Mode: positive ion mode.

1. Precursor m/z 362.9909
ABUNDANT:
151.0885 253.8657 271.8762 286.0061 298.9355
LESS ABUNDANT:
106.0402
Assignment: Likely inorganic or metal-containing ion. Observed at 49.8 min. Energy setting: 30.

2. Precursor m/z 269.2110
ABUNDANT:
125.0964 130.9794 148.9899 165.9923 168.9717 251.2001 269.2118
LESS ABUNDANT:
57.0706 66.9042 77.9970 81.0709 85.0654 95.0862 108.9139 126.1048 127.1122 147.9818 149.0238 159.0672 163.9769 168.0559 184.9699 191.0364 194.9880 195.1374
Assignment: Composition C16H29O3+; not identified further. This ion alone may not settle the call. Observed at 49.8 min. Energy setting: 30.

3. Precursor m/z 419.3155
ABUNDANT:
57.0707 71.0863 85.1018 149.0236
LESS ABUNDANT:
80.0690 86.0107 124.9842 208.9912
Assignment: C26H43O4+; most likely C26H42O4 as [M+H]+. No structure assigned. Likely class: Benzene and substituted derivatives. Observed at 49.5 min. Energy setting: 30.
Peak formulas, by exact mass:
- 149.0236 C8H5O3+
- 85.1018 C6H13+
- 71.0863 C5H11+
- 57.0707 C4H9+
Candidates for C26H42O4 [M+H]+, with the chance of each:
- Diisononyl phthalate, CC(C)CCCCCCOC(=O)c1ccccc1C(=O)OCCCCCCC(C)C: 0.30
- Bis(3,5,5-trimethylhexyl) phthalate, CC(CCOC(=O)c1ccccc1C(=O)OCCC(C)CC(C)(C)C)CC(C)(C)C: 0.05
- bis(2,4-dimethylheptyl) benzene-1,2-dicarboxylate, CCCC(C)CC(C)COC(=O)c1ccccc1C(=O)OCC(C)CC(C)CCC: 0.03
- something else: 0.62

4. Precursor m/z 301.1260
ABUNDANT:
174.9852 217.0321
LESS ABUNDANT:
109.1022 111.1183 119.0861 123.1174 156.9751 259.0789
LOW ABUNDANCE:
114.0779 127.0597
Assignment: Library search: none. Formula candidates: C12H22NaO7+ 0.50. The first would be C12H22O7 as [M+Na]+. Assuming C12H22NaO7+: peaks explained: 259.0789 C9H16NaO7+, 217.0321 C6H10NaO7+, 174.9852 C3H4NaO7+, 156.9751 C3H2NaO6+, 123.1174 C9H15+, 119.0861 C9H11+, 109.1022 C8H13+. Observed at 49.9 min. Energy setting: 30.

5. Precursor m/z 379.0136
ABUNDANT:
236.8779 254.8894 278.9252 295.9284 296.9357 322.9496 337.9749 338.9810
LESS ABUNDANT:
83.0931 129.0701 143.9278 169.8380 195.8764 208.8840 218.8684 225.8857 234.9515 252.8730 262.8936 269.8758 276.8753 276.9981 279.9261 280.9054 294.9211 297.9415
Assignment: Likely inorganic or metal-containing ion. Observed at 50.0 min. Energy setting: 30.

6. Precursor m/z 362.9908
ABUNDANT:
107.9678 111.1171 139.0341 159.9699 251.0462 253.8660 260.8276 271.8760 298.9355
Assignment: Likely inorganic or metal-containing ion. Observed at 49.3 min. Energy setting: 30.

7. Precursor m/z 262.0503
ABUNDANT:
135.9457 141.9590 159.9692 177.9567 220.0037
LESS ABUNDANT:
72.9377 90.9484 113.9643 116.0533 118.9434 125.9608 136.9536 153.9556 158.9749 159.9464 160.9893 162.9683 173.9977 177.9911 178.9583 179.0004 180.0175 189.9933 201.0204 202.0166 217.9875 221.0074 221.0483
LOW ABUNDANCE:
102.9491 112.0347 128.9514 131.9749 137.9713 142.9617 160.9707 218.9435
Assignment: Likely inorganic or metal-containing ion. Observed at 49.3 min. Energy setting: 30.

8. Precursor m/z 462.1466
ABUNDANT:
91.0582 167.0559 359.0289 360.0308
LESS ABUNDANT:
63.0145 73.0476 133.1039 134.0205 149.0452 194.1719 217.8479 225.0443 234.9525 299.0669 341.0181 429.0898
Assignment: Likely siloxane background ion. Observed at 49.7 min. Energy setting: 30.

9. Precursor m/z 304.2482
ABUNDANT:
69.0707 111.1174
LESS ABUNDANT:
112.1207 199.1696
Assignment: [M+NH4]+ of C16H30O4, probably 2,2,4-Trimethyl-1,3-pentadienol diisobutyrate, CC(C)C(=O)OCC(C)(C)C(OC(=O)C(C)C)C(C)C. Likely class: Carboxylic acids and derivatives. Observed at 49.8 min. Energy setting: 30.
Peak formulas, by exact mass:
- 199.1696 C12H23O2+
- 111.1174 C8H15+
- 69.0707 C5H9+
Candidates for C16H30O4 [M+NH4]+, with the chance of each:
- 2,2,4-Trimethyl-1,3-pentadienol diisobutyrate, CC(C)C(=O)OCC(C)(C)C(OC(=O)C(C)C)C(C)C: 0.87
- (3-butanoyloxy-2,2,4-trimethylpentyl) butanoate, CCCC(=O)OCC(C)(C)C(OC(=O)CCC)C(C)C: 0.04
- something else: 0.09

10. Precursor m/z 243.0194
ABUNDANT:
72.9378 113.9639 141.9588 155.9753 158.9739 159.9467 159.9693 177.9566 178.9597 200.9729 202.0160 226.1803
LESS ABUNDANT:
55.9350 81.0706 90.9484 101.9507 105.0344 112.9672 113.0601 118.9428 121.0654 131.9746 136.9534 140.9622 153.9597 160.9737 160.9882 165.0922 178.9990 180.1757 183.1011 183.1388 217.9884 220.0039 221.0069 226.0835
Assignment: Likely inorganic or metal-containing ion. Observed at 49.8 min. Energy setting: 30.

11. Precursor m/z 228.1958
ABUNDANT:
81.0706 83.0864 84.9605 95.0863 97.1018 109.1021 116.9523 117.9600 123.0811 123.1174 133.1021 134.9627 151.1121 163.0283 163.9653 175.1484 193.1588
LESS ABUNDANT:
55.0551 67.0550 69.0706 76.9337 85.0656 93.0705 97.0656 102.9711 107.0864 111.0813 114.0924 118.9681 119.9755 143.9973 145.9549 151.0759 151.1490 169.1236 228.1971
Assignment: Tentatively 1-(heptan-2-ylamino)cyclopentane-1-carboxylic acid, CCCCCC(C)NC1(C(=O)O)CCCC1 or a related isomer (C13H25NO2, [M+H]+). Likely class: Carboxylic acids and derivatives. Observed at 49.6 min. Energy setting: 30.
Peak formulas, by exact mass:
- 228.1971 C13H26NO2+ (precursor)
- 193.1588 C13H21O+ (H2O + NH3 lost)
- 175.1484 C13H19+ (2 H2O + NH3 lost)
- 169.1236 C10H17O2+ (C3H9N lost)
- 151.1490 C11H19+ (C2H7NO2 lost)
- 151.1121 C10H15O+ (C3H11NO lost)
- 133.1021 C10H13+ (C3H13NO2 lost)
- 123.1174 C9H15+
- 123.0811 C8H11O+
- 114.0924 C6H12NO+
- 111.0813 C7H11O+
- 109.1021 C8H13+
- 107.0864 C8H11+
- 97.1018 C7H13+
- 97.0656 C6H9O+
- 95.0863 C7H11+
- 93.0705 C7H9+
- 85.0656 C5H9O+
- 83.0864 C6H11+
- 81.0706 C6H9+
- 69.0706 C5H9+
- 67.0550 C5H7+
- 55.0551 C4H7+
Candidates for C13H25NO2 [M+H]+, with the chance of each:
- 1-(heptan-2-ylamino)cyclopentane-1-carboxylic acid, CCCCCC(C)NC1(C(=O)O)CCCC1: 0.47
- something else: 0.53

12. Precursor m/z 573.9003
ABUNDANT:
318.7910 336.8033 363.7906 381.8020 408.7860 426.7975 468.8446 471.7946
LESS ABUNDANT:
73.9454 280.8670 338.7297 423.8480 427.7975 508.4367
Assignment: Likely inorganic or metal-containing ion. Observed at 49.6 min. Energy setting: 30.

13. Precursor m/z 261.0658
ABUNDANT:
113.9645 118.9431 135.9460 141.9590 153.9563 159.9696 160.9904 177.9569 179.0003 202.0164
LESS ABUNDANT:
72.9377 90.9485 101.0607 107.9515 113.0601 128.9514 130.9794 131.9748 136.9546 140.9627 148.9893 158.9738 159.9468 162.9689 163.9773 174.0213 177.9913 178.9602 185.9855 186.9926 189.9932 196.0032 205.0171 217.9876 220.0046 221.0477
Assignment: Reads as iron adduct ion (FeC9H19NO4+). Observed at 49.6 min. Energy setting: 30.

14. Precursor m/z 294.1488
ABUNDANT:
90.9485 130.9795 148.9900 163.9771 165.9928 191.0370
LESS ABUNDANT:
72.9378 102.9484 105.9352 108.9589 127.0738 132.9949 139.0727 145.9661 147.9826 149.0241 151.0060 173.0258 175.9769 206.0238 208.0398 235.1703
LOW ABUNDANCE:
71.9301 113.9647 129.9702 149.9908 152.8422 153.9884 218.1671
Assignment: Reads as iron adduct ion (FeC12H30O4+). Observed at 49.7 min. Energy setting: 30.

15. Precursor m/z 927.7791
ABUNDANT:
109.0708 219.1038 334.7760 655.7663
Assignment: Composition C57H108KO6+; not identified further. This ion alone may not settle the call. Some main peaks are unassigned, so the spectrum may be mixed. Observed at 49.4 min. Energy setting: 30.

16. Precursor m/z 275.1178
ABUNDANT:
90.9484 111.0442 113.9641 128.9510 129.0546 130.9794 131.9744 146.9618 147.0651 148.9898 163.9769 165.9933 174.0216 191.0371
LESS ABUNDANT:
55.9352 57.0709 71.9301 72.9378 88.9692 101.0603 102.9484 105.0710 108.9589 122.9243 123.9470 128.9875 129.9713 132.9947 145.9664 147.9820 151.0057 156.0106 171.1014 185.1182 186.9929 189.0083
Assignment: Reads as iron adduct ion (FeC11H25NO3+). Observed at 49.5 min. Energy setting: 30.

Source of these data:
Organism listed for the study: Reticulitermes speratus
Acquired on: Q Exactive
Sample metadata: isolate: SMC_MT552; organism: Reticulitermes speratus; tissue: Soldier midgut content
